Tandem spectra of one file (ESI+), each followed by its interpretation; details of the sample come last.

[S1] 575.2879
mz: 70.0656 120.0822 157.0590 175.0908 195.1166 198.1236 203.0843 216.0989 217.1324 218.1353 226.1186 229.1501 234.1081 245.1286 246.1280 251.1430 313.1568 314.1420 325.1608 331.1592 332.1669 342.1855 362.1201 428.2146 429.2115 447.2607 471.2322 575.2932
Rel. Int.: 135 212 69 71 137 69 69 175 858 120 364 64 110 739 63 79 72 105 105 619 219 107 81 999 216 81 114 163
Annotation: [M+H]+ of C27H38N6O8; a weak lead is NC(=O)CCC(NC(=O)C1CCCN1C(=O)C1CCCN1C(=O)C(N)Cc1ccccc1)C(=O)NC(CO)C(=O)O or something close to it. This scan alone may not settle the call. tR 136 s.
Possible structures for C27H38N6O8 [M+H]+ (probability): 0.66 NC(=O)CCC(NC(=O)C1CCCN1C(=O)C1CCCN1C(=O)C(N)Cc1ccccc1)C(=O)NC(CO)C(=O)O; 0.34 other

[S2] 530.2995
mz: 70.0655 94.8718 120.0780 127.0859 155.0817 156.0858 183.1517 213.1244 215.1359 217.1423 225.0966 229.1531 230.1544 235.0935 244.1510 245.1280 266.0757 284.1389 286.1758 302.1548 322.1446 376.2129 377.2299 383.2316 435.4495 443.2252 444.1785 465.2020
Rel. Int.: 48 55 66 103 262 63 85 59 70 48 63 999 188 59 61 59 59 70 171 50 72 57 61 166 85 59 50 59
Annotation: [M+H]+ of C27H39N5O6; a weak lead is CCC(C)C(NC(=O)C1CCCN1C(=O)CNC(=O)C1CCCN1C(=O)C(N)Cc1ccccc1)C(=O)O or something close to it. This scan alone may not settle the call. tR 149 s.
Possible structures for C27H39N5O6 [M+H]+ (probability): 0.29 CCC(C)C(NC(=O)C1CCCN1C(=O)CNC(=O)C1CCCN1C(=O)C(N)Cc1ccccc1)C(=O)O; 0.07 CC(C)CC(NC(=O)C1CCCN1C(=O)CNC(=O)C1CCCN1C(=O)C(N)Cc1ccccc1)C(=O)O (in silico); 0.03 CCC(C)C(NC(=O)C1CCCN1C(=O)C(Cc1ccccc1)NC(=O)C1CCCN1C(=O)CN)C(=O)O; 0.61 other

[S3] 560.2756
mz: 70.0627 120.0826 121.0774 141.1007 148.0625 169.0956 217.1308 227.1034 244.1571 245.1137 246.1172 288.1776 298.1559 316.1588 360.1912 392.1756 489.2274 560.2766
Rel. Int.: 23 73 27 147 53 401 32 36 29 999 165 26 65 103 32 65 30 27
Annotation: Fragment formulas: 245.1137 C10H17N2O5+, 120.0826 C8H10N+. Likely CC(N)C(=O)N1CCCC1C(=O)NC(Cc1ccccc1)C(=O)N1CCCC1C(=O)NC(CCC(=O)O)C(=O)O or a close isomer (C27H37N5O8, [M+H]+). tR 138 s.
Possible structures for C27H37N5O8 [M+H]+ (probability): 0.77 CC(N)C(=O)N1CCCC1C(=O)NC(Cc1ccccc1)C(=O)N1CCCC1C(=O)NC(CCC(=O)O)C(=O)O; 0.23 other

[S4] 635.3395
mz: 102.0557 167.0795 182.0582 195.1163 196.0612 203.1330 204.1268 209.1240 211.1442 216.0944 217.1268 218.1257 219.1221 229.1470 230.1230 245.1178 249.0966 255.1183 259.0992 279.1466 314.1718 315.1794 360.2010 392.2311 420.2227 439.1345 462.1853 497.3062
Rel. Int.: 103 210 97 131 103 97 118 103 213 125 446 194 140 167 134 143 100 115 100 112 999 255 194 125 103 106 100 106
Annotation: Best ion formula, uncertain: C30H47N6O9+. This scan alone may not settle the call. tR 143 s.

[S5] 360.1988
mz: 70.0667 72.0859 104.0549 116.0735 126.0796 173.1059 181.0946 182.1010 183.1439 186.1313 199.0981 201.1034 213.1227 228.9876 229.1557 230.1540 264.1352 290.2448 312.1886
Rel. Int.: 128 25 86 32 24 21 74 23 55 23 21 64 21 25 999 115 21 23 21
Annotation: Best ion formula, uncertain: C16H30N3O4S+. This scan alone may not settle the call. tR 138 s.
Possible structures for C16H29N3O4S [M+H]+ (probability): 0.13 Met-Pro-Ile, CCC(C)C(NC(=O)C1CCCN1C(=O)C(N)CCSC)C(=O)O; 0.11 CSCCC(N)C(=O)N1CCC(C(=O)NC(C(=O)O)C(C)C)CC1; 0.04 Met-Pro-Leu, CSCCC(N)C(=O)N1CCCC1C(=O)NC(CC(C)C)C(=O)O; 0.03 Met-Ile-Pro, CCC(C)C(NC(=O)C(N)CCSC)C(=O)N1CCCC1C(=O)O; 0.69 other

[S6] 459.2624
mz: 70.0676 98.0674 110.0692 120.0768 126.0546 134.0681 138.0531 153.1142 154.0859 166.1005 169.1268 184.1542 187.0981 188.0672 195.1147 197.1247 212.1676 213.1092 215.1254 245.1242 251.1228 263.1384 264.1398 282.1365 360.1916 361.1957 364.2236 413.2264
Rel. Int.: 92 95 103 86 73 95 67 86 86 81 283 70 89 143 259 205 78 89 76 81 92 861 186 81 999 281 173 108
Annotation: Likely formula C24H34N4O5 ([M+H]+, ion C24H35N4O5+). This scan alone may not settle the call. tR 159 s.
Possible structures for C24H34N4O5 [M+H]+ (probability): 0.09 CC(C)C(N)C(=O)N1CCCC1C(=O)N1CCCC1C(=O)NC(Cc1ccccc1)C(=O)O (in silico); 0.04 CC(C)C(NC(=O)C1CCCN1)C(=O)N1CCCC1C(=O)NC(Cc1ccccc1)C(=O)O (in silico); 0.03 CC(C)C(N)C(=O)N1CCCC1C(=O)NC(Cc1ccccc1)C(=O)N1CCCC1C(=O)O (in silico); 0.84 other

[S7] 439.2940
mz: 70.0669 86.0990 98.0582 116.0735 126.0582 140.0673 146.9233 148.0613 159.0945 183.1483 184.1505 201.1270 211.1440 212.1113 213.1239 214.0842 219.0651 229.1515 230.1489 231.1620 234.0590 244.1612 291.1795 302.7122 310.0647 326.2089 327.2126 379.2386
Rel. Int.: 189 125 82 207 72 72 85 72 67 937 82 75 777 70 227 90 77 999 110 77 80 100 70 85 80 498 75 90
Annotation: Likely formula C22H38N4O5 ([M+H]+, ion C22H39N4O5+). This scan alone may not settle the call. tR 137 s.
Possible structures for C22H38N4O5 [M+H]+ (probability): 0.06 CCC(C)C(N)C(=O)N1CCCC1C(=O)NC(CC(C)C)C(=O)N1CCCC1C(=O)O (in silico); 0.06 CC(C)CC(N)C(=O)N1CCCC1C(=O)NC(CC(C)C)C(=O)N1CCCC1C(=O)O (in silico); 0.04 CCC(C)C(NC(=O)C1CCCN1C(=O)C(N)CC(C)C)C(=O)N1CCCC1C(=O)O (in silico); 0.84 other

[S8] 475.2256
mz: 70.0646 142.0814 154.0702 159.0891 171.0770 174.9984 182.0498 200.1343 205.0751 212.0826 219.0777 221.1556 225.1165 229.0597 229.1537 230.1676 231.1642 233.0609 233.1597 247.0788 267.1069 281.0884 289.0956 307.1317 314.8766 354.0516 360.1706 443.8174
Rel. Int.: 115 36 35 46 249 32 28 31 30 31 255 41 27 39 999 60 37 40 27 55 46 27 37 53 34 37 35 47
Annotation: Likely formula C20H34N4O7S ([M+H]+, ion C20H35N4O7S+). This scan alone may not settle the call. tR 145 s.

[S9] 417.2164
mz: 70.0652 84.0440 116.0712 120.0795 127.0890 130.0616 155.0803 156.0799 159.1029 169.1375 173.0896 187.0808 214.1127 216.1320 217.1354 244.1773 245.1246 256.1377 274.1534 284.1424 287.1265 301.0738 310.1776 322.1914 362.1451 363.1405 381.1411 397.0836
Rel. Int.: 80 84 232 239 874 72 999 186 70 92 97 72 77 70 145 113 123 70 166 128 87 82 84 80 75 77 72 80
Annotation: Best ion formula, uncertain: C21H29N4O5+. This scan alone may not settle the call. tR 144 s.
Possible structures for C21H28N4O5 [M+H]+ (probability): 0.12 NC(Cc1ccccc1)C(=O)N1CCCC1C(=O)NCC(=O)N1CCCC1C(=O)O; 0.04 NCC(=O)N1CCCC1C(=O)NC(Cc1ccccc1)C(=O)N1CCCC1C(=O)O (in silico); 0.03 O=C(CNC(=O)C1CCCN1)NC(Cc1ccccc1)C(=O)N1CCCC1C(=O)O (in silico); 0.81 other

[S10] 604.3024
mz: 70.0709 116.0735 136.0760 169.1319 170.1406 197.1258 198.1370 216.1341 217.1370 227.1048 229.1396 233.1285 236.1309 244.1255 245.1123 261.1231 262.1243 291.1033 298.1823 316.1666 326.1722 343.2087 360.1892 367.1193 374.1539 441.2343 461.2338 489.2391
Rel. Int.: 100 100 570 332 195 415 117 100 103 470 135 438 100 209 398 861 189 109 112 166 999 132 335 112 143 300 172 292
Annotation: [M+H]+ of C29H41N5O9; a weak lead is beta-casochemotide-1, CC(C)C(NC(=O)C1CCCN1C(=O)C(N)Cc1ccc(O)cc1)C(=O)NC(CCC(=O)O)C(=O)N1CCCC1C(=O)O or something close to it. This scan alone may not settle the call. tR 138 s.
Possible structures for C29H41N5O9 [M+H]+ (probability): 0.37 beta-casochemotide-1, CC(C)C(NC(=O)C1CCCN1C(=O)C(N)Cc1ccc(O)cc1)C(=O)NC(CCC(=O)O)C(=O)N1CCCC1C(=O)O; 0.63 other

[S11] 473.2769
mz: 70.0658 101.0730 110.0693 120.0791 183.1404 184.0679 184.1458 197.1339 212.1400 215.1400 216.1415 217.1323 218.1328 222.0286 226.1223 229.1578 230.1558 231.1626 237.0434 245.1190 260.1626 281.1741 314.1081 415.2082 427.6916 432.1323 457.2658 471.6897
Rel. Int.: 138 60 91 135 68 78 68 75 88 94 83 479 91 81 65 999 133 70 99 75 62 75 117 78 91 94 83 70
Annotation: Likely formula C25H36N4O5 ([M+H]+, ion C25H37N4O5+). This scan alone may not settle the call. tR 164 s.
Possible structures for C25H36N4O5 [M+H]+ (probability): 0.17 CCC(C)C(NC(=O)C1CCCN1C(=O)C(Cc1ccccc1)NC(=O)C1CCCN1)C(=O)O (in silico); 0.03 CC(C)CC(NC(=O)C1CCCN1C(=O)C(Cc1ccccc1)NC(=O)C1CCCN1)C(=O)O (in silico); 0.80 other

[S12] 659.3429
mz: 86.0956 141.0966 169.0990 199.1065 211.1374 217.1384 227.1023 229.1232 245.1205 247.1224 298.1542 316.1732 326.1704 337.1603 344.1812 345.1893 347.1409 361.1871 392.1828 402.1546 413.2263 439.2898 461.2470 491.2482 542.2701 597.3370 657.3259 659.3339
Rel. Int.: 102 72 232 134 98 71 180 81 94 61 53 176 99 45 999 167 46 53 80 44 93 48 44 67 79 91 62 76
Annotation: Likely formula C32H46N6O9 ([M+H]+, ion C32H47N6O9+). This scan alone may not settle the call. tR 155 s.
Possible structures for C32H46N6O9 [M+H]+ (probability): 0.20 CC(N)C(=O)N1CCCC1C(=O)NC(Cc1ccccc1)C(=O)N1CCCC1C(=O)NC(CCC(=O)O)C(=O)NC(C(=O)O)C(C)C (in silico); 0.80 other

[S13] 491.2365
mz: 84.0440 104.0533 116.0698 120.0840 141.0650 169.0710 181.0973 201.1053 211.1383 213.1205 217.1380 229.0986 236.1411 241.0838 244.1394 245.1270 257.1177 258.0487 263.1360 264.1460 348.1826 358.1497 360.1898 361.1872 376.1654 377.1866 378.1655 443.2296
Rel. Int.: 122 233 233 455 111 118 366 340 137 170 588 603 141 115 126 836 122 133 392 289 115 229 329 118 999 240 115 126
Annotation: Fragment formulas: 217.1380 C10H21N2OS+, 181.0973 C9H13N2O2+, 120.0840 C5H14NS+. Best ion formula, uncertain: C24H35N4O5S+. tR 159 s.
Possible structures for C24H34N4O5S [M+H]+ (probability): 0.11 CSCCC(N)C(=O)N1CCCC1C(=O)NC(Cc1ccccc1)C(=O)N1CCCC1C(=O)O (in silico); 0.89 other

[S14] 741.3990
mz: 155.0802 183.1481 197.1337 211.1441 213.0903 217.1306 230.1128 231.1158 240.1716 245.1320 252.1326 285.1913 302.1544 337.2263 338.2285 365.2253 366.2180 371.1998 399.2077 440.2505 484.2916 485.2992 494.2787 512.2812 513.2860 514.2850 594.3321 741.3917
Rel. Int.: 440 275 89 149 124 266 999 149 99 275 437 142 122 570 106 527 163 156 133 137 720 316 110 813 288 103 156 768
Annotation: Fragment formulas: 240.1716 C12H22N3O2+, 217.1306 C8H17N4O3+, 211.1441 C11H19N2O2+, 183.1481 C10H19N2O+. [M+H]+ of C36H52N8O9; a weak lead is CCC(C)C(NC(=O)C1CCCN1C(=O)CNC(=O)C1CCCN1C(=O)C(N)Cc1ccccc1)C(=O)N1CCCC1C(=O)NC(CC(N)=O)C(=O)O or something close to it. tR 159 s.
Possible structures for C36H52N8O9 [M+H]+ (probability): 0.53 CCC(C)C(NC(=O)C1CCCN1C(=O)CNC(=O)C1CCCN1C(=O)C(N)Cc1ccccc1)C(=O)N1CCCC1C(=O)NC(CC(N)=O)C(=O)O; 0.03 CC(C)CC(NC(=O)C1CCCN1C(=O)CNC(=O)C1CCCN1C(=O)C(N)Cc1ccccc1)C(=O)N1CCCC1C(=O)NC(CC(N)=O)C(=O)O (in silico); 0.44 other

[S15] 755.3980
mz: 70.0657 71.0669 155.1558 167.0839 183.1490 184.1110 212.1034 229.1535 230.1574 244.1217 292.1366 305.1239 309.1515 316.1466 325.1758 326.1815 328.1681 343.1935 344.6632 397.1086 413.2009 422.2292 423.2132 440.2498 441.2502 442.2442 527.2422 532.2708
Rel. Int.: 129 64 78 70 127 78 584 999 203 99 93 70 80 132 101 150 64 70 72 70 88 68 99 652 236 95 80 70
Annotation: Fragments: 212.1034 C9H14N3O3+, 70.0657 C4H8N+. Likely formula C33H54N8O12 ([M+H]+, ion C33H55N8O12+). tR 155 s.

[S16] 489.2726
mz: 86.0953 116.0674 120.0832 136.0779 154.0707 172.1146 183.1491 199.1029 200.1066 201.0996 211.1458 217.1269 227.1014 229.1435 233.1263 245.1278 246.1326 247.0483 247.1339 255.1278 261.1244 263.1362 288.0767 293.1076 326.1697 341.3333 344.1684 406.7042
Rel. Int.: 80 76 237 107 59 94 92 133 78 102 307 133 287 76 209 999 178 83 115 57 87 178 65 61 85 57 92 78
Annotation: [M+H]+ of C25H36N4O6; a weak lead is CC(C)CC(N)C(=O)N1CCCC1C(=O)NC(Cc1ccc(O)cc1)C(=O)N1CCCC1C(=O)O or something close to it. This scan alone may not settle the call. tR 151 s.
Possible structures for C25H36N4O6 [M+H]+ (probability): 0.30 CC(C)CC(N)C(=O)N1CCCC1C(=O)NC(Cc1ccc(O)cc1)C(=O)N1CCCC1C(=O)O; 0.05 CCC(C)C(N)C(=O)N1CCCC1C(=O)NC(Cc1ccc(O)cc1)C(=O)N1CCCC1C(=O)O (in silico); 0.65 other

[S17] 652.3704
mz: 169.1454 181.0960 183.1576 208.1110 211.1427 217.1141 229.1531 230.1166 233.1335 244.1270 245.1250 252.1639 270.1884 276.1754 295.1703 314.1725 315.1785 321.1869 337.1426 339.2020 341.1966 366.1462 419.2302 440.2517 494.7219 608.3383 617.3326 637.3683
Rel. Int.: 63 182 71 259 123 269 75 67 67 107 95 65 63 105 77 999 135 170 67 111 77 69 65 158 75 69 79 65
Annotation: Likely formula C30H49N7O9 ([M+H]+, ion C30H50N7O9+). This scan alone may not settle the call. tR 141 s.

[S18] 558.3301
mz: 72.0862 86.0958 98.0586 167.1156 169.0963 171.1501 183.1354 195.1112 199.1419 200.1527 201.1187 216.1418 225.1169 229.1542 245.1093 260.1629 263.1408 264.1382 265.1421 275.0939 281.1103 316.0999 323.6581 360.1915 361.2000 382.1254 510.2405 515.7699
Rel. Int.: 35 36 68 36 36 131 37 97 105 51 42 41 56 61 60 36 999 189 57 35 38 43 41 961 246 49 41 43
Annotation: Assigned ions: 361.2000 C21H29O5+, 264.1382 C18H18NO+, 171.1501 C9H19N2O+. [M+H]+ of C29H43N5O6; a weak lead is CC(C)C(N)C(=O)NC(C(=O)N1CCCC1C(=O)N1CCCC1C(=O)NC(Cc1ccccc1)C(=O)O)C(C)C or something close to it. tR 161 s.
Possible structures for C29H43N5O6 [M+H]+ (probability): 0.64 CC(C)C(N)C(=O)NC(C(=O)N1CCCC1C(=O)N1CCCC1C(=O)NC(Cc1ccccc1)C(=O)O)C(C)C; 0.36 other

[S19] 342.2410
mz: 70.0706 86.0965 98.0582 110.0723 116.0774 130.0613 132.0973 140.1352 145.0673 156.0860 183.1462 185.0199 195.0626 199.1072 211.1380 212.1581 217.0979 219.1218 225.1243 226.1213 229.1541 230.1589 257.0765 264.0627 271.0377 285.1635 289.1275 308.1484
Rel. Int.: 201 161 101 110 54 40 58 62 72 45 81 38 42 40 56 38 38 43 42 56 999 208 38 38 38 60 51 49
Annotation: Peaks explained: 229.1541 C11H21N2O3+, 110.0723 C5H8N3+, 86.0965 C5H12N+. Best ion formula, uncertain: C17H32N3O4+. tR 140 s.
Possible structures for C17H31N3O4 [M+H]+ (probability): 0.23 diprotin A, CCC(C)C(N)C(=O)N1CCCC1C(=O)NC(C(=O)O)C(C)CC; 0.77 other

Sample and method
Organism or sample type: Pseudomonas aeruginosa
Acquired on: microTOF LC
Study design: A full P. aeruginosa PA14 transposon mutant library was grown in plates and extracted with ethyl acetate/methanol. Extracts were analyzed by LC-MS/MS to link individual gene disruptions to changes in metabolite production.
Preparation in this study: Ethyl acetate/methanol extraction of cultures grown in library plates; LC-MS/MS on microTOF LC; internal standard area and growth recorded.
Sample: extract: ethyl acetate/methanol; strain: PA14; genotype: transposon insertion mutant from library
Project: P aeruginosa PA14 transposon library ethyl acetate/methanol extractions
